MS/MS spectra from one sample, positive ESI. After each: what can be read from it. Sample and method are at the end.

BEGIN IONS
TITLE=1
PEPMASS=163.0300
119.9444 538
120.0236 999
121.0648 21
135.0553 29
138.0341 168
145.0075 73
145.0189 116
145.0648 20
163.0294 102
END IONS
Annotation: Losses from the precursor: H2O to 145.0189, HNCO to 120.0236. Formula: undetermined. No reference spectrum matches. Observed at 8.7 min.

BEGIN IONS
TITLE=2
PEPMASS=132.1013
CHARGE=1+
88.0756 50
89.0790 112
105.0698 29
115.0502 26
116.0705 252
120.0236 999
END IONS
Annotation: Likely formula C6H13NO2 ([M+H]+, ion C6H14NO2+). Much of the strong signal is not assigned to this ion. Observed at 11.2 min.

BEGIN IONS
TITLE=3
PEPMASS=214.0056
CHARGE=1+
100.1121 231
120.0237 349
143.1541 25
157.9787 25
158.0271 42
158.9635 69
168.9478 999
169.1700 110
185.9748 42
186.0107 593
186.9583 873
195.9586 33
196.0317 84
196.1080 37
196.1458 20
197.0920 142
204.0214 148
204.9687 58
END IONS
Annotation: Losses from the precursor: CO to 186.0107, C2H7N to 168.9478. Formula: undetermined. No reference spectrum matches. Observed at 11.7 min.

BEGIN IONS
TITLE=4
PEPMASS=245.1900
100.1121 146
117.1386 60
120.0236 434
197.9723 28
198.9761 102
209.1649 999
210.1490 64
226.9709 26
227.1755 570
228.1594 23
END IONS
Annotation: Formula: undetermined. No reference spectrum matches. Observed at 10.2 min.

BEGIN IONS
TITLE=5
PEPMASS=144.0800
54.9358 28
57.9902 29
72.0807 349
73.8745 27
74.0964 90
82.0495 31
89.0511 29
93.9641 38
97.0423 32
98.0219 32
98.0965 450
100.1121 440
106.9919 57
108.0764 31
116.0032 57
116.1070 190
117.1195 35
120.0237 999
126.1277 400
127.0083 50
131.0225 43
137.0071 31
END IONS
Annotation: Formula: undetermined. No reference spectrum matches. Observed at 11.7 min.

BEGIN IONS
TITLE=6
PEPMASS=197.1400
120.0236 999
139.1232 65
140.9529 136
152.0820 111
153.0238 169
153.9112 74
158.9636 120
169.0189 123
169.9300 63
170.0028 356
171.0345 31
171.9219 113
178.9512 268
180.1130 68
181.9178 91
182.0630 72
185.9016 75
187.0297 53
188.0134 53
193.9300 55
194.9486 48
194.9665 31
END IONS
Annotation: Losses from the precursor: C2H7N to 152.0820. Small ions: 139.1232 C8H15N2+. Formula: undetermined. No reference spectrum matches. Observed at 11.6 min.

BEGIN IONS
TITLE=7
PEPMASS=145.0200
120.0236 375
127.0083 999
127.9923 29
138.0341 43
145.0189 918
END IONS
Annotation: Reads as aluminium adduct ion (AlC3H6N2O3+). Observed at 9.1 min.

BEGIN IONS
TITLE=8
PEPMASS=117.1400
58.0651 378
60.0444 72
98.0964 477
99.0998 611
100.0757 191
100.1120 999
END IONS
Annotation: Likely formula C6H16N2 ([M+H]+, ion C6H17N2+). Class: Organonitrogen compounds. Observed at 11.3 min.
Peaks: 58.0651 = C3H8N+ loss of C3H9N; 100.1120 = C6H14N+ loss of NH3

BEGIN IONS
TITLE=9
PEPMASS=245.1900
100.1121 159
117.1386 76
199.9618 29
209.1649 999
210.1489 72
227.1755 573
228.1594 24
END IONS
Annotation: Formula: undetermined. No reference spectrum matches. Observed at 12.7 min.

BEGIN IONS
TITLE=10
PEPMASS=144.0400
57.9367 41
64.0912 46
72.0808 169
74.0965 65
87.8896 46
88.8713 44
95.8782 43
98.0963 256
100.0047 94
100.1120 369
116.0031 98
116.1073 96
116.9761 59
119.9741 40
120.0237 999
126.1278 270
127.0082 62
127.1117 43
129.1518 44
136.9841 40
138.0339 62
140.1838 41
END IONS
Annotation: Formula: undetermined. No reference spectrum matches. Observed at 11.7 min.

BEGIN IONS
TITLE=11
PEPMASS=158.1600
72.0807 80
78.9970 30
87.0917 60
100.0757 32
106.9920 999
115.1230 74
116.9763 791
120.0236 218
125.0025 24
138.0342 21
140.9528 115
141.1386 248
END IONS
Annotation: Formula: undetermined. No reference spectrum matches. Observed at 10.9 min.

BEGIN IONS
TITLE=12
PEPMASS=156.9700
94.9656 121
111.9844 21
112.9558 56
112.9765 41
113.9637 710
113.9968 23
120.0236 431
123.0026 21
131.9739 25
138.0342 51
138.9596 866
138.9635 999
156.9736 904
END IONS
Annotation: Likely inorganic or metal-containing ion. Observed at 9.2 min.

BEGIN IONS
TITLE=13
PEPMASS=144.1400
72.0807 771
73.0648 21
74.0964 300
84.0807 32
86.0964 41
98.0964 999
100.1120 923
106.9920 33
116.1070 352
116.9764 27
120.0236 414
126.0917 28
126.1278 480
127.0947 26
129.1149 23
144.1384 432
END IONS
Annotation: Likely formula C8H17NO ([M+H]+, ion C8H18NO+). Observed at 11.3 min.
Peaks: 72.0807 = C4H10N+ loss of C4H8O; 74.0964 = C4H12N+ loss of C4H6O; 86.0964 = C5H12N+ loss of C3H6O; 98.0964 = C6H12N+ loss of C2H6O; 100.1120 = C6H14N+ loss of C2H4O; 116.1070 = C6H14NO+ loss of C2H4; 126.1278 = C8H16N+ loss of H2O; 144.1384 = precursor

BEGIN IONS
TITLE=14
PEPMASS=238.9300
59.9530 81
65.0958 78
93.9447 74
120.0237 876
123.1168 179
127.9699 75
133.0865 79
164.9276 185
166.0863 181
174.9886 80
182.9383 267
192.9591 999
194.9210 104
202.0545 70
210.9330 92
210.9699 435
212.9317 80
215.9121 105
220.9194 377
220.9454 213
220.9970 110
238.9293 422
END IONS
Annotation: Likely inorganic or metal-containing ion. Observed at 12.5 min.

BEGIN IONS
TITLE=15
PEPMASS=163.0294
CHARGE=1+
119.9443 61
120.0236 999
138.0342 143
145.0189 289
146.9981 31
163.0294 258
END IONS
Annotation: Losses from the precursor: H2O to 145.0189, HNCO to 120.0236. Formula: undetermined. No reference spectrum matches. Observed at 8.1 min.

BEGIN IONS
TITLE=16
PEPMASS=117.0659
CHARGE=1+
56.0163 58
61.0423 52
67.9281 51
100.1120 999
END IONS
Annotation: Likely formula C4H8N2O2 ([M+H]+, ion C4H9N2O2+). Much of the strong signal is not assigned to this ion. Observed at 13.0 min.

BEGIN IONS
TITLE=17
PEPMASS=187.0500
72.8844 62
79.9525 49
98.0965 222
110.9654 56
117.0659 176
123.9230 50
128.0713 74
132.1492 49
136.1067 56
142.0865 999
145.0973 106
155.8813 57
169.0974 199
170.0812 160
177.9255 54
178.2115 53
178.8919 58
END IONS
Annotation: Formula: undetermined. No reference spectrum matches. Observed at 7.3 min.

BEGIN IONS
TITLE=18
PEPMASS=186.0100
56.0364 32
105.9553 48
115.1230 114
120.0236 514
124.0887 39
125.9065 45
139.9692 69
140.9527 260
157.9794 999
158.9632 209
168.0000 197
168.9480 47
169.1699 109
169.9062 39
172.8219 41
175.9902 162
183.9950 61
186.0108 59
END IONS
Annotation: Losses from the precursor: H2O to 168.0000, C2H4 to 157.9794, C2H7N to 140.9527. Formula: undetermined. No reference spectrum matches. Observed at 12.2 min.

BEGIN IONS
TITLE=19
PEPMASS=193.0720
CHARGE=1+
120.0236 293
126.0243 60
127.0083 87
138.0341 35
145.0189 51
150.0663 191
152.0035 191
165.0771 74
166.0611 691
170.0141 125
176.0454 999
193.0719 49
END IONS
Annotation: Likely formula C8H8N4O2 ([M+H]+, ion C8H9N4O2+). Observed at 8.6 min.
Peaks: 150.0663 = C7H8N3O+ loss of HNCO; 165.0771 = C7H9N4O+ loss of CO; 166.0611 = C7H8N3O2+ loss of HCN; 176.0454 = C8H6N3O2+ loss of NH3; 193.0719 = precursor

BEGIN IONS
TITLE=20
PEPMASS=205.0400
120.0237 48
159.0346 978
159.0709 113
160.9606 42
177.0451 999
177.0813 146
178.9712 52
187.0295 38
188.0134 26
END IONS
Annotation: Losses from the precursor: CO to 177.0451, CH2O2 to 159.0346. Tentative formulas, best first: C5H9N4O3S+ 0.45; C10H6FN2O2+ 0.29. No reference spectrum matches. Observed at 11.1 min.

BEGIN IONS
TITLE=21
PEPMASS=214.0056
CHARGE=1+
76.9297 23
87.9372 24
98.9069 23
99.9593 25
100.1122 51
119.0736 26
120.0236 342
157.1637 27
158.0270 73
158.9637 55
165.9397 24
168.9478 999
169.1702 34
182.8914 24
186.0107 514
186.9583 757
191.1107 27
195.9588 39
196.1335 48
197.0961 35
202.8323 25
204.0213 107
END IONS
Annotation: Losses from the precursor: CO to 186.0107, C2H7N to 168.9478. Formula: undetermined. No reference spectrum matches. Observed at 12.5 min.

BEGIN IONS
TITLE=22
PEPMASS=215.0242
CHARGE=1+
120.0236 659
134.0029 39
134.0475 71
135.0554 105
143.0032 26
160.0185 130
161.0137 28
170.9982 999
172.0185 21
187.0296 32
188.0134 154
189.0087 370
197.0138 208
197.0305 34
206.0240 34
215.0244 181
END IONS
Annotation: Reads as calcium adduct ion (CaC10H9NO2+). Observed at 10.7 min.

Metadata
Source given for the study: environmental samples
Mass spectrometer: LTQ Orbitrap Velos Pro
Setting: Alex Branch stream
Time: day 28
Health: hydraulic fracturing impacted
Microcosm type: biotic
Treatment: DBNPA biocide
Material: stream water
Project: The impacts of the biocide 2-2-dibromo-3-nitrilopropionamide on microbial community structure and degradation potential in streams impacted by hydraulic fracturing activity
